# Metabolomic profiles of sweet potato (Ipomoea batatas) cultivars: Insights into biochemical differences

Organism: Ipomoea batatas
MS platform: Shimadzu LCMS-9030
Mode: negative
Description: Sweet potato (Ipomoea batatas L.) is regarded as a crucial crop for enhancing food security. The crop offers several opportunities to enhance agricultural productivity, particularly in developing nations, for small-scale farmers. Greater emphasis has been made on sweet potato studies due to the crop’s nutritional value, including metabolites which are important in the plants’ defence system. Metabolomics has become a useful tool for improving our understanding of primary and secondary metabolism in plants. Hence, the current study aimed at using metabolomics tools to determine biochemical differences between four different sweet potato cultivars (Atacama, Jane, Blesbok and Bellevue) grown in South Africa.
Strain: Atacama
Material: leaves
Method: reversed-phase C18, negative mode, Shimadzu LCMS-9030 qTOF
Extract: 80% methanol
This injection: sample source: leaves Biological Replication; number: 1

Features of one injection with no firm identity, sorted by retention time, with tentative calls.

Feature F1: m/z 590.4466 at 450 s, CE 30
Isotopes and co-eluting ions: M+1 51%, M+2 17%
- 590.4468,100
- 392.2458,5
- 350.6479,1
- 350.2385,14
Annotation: Likely formula C32H65NO6S ([M-H]-, ion C32H64NO6S-). Confidence 0.97.
Peaks: 350.2385 C17H36NO4S-; 392.2458 C19H38NO5S-; 590.4468 C32H64NO6S- (precursor)

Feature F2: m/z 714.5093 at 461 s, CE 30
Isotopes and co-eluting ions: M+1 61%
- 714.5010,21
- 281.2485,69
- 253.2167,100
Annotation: Likely formula C39H74NO8P ([M-H]-, ion C39H73NO8P-). Confidence 0.99.
Peaks: 253.2167 C16H29O2-; 281.2485 C18H33O2-; 714.5010 C39H73NO8P- (precursor)

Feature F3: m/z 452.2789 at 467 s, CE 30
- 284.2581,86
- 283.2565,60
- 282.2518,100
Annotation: Likely formula C21H44NO7P ([M-H]-, ion C21H43NO7P-). This scan alone may not settle the call. Confidence 0.92.
Structure candidates for C21H44NO7P [M-H]-, most likely first: GPNAE 16:0, CCCCCCCCCCCCCCCC(=O)NCCOP(=O)(O)OCC(O)CO 0.33; CCCCCCCCCCCCCCCC(=O)C(CN)OP(=O)(O)OCC(O)CO 0.18; not listed 0.49
Peaks: 284.2581 C17H34NO2-

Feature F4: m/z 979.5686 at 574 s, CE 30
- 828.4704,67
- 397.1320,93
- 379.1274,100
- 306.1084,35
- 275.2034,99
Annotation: Ion formula probably C49H89O15P2-. Confidence 0.54.
Peaks: 379.1274 C12H29O9P2-; 397.1320 C19H27O5P2-; 828.4704 C43H74O11P2-•

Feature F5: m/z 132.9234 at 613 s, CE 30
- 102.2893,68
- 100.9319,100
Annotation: Reads as inorganic or metal-containing ion. This scan alone may not settle the call. Confidence 0.78.

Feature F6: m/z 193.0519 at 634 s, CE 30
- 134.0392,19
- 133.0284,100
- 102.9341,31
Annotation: Composition C10H9O4-; not identified further. Confidence 0.99.
Peaks: 133.0284 C8H5O2- (C2H4O2 lost)

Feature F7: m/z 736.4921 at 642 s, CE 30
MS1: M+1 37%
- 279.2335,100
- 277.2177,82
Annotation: Likely formula C41H72NO8P ([M-H]-, ion C41H71NO8P-). Confidence 1.00.
Peaks: 277.2177 C18H29O2-; 279.2335 C18H31O2-

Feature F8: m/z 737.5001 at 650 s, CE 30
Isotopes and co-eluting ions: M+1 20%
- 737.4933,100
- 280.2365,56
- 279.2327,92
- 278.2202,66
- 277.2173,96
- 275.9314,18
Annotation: A weak lead: PE 36:5, C41H72NO8P, [M-H]-. The selected precursor is its M+1 isotope peak. Confidence 0.64.
